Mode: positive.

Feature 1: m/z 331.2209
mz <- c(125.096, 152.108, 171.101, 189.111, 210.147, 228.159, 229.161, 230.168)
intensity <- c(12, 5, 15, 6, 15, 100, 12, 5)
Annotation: Tentative formulas, best first: C16H31N2O5+, score 0.27. It comes off at 210 s.

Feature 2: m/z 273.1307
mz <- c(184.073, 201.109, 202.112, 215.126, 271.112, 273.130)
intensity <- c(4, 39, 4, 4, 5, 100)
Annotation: Unassigned. It comes off at 220 s.

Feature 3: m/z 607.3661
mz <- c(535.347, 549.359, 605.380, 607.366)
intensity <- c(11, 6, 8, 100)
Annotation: Best ion formula, uncertain: C28H56NaO12+. It comes off at 354 s.

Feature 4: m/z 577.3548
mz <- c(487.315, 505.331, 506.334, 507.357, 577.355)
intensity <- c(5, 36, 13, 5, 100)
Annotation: Tentatively CCCCCCCCOCCOCCOCCOCCOCCOCCOCCOCCOCCC(=O)O (C27H54O11, [M+Na]+). It comes off at 372 s.
Annotated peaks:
  487.315 C22H47O11+ loss of C5H7Na
  507.357 C26H51O9+ loss of CH3NaO2
  577.355 C27H54NaO11+ precursor
Structure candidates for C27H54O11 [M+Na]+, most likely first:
  0.50 CCCCCCCCOCCOCCOCCOCCOCCOCCOCCOCCOCCC(=O)O
  0.50 none of these

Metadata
Source given for the study: Homo sapiens
Mass spectrometer: maXis
Preparation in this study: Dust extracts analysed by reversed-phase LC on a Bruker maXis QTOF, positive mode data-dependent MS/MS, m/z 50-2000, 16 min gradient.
Health: no asthma
Material: child mattress dust
Data set: Mattress Dust
Tags: asthma
MassIVE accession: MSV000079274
